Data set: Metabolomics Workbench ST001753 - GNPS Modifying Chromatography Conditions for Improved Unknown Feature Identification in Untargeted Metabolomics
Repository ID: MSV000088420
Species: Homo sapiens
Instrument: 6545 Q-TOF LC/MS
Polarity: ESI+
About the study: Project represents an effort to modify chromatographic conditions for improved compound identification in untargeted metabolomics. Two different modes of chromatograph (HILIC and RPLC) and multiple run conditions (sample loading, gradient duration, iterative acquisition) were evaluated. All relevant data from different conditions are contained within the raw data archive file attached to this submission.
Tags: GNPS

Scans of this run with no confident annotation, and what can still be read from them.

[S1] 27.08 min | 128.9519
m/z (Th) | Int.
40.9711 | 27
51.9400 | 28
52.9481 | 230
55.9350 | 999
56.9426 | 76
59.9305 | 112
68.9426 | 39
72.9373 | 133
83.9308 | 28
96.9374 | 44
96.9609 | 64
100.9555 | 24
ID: Reads as inorganic or metal-containing ion. Confidence 0.80.

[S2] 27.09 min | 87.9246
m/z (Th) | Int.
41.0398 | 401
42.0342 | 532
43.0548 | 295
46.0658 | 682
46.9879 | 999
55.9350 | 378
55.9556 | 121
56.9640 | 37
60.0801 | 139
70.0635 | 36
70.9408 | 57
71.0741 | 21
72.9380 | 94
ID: No confident formula. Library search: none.

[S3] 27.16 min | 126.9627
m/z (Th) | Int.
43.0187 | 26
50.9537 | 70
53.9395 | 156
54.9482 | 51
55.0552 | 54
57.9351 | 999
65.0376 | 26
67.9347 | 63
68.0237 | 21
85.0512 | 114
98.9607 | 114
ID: Reads as inorganic or metal-containing ion. Confidence 0.80.

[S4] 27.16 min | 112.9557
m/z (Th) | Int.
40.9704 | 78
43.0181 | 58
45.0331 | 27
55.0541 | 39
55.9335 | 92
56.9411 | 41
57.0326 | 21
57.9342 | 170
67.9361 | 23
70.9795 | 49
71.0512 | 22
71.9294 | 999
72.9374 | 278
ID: Reads as inorganic or metal-containing ion. Confidence 0.80.

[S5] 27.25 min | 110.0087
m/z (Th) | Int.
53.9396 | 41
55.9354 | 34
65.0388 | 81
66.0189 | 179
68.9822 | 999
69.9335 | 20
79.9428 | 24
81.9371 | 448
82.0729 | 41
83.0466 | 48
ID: Reads as inorganic or metal-containing ion. Confidence 0.80.

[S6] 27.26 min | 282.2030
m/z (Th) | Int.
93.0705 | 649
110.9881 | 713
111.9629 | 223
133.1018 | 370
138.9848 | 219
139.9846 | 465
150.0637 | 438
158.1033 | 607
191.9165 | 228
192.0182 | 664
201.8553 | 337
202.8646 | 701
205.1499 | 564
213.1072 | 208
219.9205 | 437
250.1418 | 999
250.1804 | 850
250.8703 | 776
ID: No confident formula. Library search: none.

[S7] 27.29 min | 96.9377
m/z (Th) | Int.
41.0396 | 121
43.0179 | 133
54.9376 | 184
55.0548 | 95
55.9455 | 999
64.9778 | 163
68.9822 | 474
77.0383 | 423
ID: Reads as inorganic or metal-containing ion. Confidence 0.80.

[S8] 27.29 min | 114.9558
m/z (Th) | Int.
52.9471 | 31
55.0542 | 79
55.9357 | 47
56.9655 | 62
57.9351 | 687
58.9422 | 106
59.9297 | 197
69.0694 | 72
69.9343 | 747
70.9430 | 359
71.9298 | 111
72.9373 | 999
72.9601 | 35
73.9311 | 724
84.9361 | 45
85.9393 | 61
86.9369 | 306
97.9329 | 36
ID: Reads as inorganic or metal-containing ion. Confidence 0.80.

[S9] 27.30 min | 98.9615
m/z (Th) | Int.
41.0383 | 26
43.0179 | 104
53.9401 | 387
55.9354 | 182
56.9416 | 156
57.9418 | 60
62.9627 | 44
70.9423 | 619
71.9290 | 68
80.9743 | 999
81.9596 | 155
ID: Reads as inorganic or metal-containing ion. Confidence 0.80.

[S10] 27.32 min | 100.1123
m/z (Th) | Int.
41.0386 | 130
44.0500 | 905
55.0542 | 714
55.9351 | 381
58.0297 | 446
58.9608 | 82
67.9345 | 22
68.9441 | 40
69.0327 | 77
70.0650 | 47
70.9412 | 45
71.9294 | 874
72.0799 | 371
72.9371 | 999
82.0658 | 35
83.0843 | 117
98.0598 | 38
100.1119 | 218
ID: Ion C6H14N+, likely [M+H]+ of C6H13N; structure open.

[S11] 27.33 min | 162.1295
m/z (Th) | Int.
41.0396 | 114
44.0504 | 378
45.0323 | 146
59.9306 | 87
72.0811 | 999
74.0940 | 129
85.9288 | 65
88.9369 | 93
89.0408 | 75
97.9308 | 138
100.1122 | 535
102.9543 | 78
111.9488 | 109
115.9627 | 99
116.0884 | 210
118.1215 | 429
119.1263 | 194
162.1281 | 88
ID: Neutral losses: C2H6O to 116.0884. Fragments with one fitting formula: 100.1122 C6H14N+, 72.0811 C4H10N+, 44.0504 C2H6N+, 41.0396 C3H5+. No confident formula. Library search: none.

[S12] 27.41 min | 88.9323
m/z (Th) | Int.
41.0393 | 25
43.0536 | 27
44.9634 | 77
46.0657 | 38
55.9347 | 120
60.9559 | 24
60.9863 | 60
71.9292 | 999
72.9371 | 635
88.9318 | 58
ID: Reads as inorganic or metal-containing ion. Confidence 0.80.

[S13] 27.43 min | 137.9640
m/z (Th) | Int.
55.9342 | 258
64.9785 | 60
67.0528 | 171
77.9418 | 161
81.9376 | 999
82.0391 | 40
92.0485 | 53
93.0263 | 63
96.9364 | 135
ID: Reads as inorganic or metal-containing ion. Confidence 0.80.

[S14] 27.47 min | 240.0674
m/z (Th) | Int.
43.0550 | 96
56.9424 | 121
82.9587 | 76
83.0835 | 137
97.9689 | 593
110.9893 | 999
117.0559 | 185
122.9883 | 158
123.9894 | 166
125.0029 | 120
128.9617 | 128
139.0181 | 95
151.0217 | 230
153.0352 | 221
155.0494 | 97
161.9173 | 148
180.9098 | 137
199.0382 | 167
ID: Likely iron adduct ion: FeC10H18NO2+. This scan alone may not settle the call. Confidence 0.77.

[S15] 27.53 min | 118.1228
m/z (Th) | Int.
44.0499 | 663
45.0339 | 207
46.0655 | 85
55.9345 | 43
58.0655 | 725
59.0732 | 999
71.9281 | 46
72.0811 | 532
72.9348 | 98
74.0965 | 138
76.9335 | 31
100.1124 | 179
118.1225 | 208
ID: [M+H]+ of C6H15NO, probably N,N-Diethylethanolamine, CCN(CC)CCO. Likely class: Organonitrogen compounds. Confidence 0.80.
Annotated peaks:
- m/z 44.0499 C2H6N+ (C4H10O lost)
- m/z 45.0339 C2H5O+ (C4H11N lost)
- m/z 46.0655 C2H8N+ (C4H8O lost)
- m/z 58.0655 C3H8N+ (C3H8O lost)
- m/z 72.0811 C4H10N+ (C2H6O lost)
- m/z 74.0965 C4H12N+ (C2H4O lost)
- m/z 100.1124 C6H14N+ (H2O lost)
- m/z 118.1225 precursor
Ranked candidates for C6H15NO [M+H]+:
- N,N-Diethylethanolamine, CCN(CC)CCO, p=80%
- not listed, p=20%

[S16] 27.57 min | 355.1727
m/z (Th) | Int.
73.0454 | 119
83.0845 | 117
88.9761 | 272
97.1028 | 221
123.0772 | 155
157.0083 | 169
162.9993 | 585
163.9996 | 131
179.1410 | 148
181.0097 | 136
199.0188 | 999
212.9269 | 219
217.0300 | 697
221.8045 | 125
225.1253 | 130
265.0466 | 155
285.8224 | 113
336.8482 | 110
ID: Best ion formula, uncertain: C16H28NaO7+. Some main peaks are unassigned, so the spectrum may be mixed.

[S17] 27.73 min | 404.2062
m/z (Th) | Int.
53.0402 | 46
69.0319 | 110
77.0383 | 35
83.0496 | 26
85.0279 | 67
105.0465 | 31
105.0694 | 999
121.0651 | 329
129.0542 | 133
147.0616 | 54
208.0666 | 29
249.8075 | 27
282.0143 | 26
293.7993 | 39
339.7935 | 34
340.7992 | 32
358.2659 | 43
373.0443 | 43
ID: Fragments with one fitting formula: 105.0694 C8H9+. No confident formula. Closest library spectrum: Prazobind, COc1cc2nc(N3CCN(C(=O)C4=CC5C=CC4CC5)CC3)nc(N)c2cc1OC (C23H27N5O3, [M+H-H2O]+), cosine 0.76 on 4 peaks; too weak to name it.

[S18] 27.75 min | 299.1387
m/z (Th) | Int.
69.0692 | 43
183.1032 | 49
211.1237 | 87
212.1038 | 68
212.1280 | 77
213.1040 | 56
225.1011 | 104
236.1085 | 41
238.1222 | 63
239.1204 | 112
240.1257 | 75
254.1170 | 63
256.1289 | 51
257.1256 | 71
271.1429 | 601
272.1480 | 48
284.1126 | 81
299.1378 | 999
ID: Best ion formula, uncertain: C17H19N2O3+. Confidence 0.61.
Annotated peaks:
- m/z 69.0692 C5H9+
- m/z 211.1237 C14H15N2+ (C3H4O3 lost)
- m/z 225.1011 C14H13N2O+ (C3H6O2 lost)
- m/z 236.1085 C16H14NO+ (CH5NO2 lost)
- m/z 238.1222 C16H16NO+ (CH3NO2 lost)
- m/z 254.1170 C16H16NO2+ (CH3NO lost)
- m/z 271.1429 C16H19N2O2+ (CO lost)
- m/z 299.1378 precursor

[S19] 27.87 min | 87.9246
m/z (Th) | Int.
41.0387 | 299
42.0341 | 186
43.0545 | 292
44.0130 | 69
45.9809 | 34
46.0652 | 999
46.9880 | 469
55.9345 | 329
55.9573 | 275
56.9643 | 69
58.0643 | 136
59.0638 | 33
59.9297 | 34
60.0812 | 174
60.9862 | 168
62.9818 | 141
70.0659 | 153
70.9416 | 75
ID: No confident formula. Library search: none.

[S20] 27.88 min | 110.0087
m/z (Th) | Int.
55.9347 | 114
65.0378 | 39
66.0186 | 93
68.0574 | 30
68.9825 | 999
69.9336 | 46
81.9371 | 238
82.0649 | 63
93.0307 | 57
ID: Reads as inorganic or metal-containing ion. Confidence 0.80.

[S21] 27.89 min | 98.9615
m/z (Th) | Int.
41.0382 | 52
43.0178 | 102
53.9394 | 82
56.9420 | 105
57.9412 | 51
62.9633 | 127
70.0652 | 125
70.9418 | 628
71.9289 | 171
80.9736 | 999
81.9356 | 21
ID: Reads as inorganic or metal-containing ion. Confidence 0.80.

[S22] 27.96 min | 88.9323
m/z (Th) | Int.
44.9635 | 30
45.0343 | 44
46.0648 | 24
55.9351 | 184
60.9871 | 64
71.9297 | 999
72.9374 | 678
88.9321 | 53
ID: Reads as inorganic or metal-containing ion. Confidence 0.80.

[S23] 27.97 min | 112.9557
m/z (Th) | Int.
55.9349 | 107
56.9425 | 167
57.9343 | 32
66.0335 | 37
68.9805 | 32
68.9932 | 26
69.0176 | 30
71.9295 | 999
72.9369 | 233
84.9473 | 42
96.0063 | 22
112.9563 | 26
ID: Reads as inorganic or metal-containing ion. Confidence 0.80.

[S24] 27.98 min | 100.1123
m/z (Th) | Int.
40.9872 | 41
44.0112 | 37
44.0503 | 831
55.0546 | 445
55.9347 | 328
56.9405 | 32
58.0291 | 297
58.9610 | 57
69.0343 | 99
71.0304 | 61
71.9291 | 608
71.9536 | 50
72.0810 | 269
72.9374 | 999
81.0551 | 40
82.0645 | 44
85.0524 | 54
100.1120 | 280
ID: Ion C6H14N+, likely [M+H]+ of C6H13N; structure open.

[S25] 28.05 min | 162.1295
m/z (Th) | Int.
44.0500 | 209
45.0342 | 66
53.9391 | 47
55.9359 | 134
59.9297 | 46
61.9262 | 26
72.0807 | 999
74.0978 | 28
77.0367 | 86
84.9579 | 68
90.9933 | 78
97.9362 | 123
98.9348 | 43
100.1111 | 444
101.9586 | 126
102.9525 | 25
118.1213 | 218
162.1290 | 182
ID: Fragments with one fitting formula: 100.1111 C6H14N+, 72.0807 C4H10N+, 44.0500 C2H6N+. No confident formula. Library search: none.
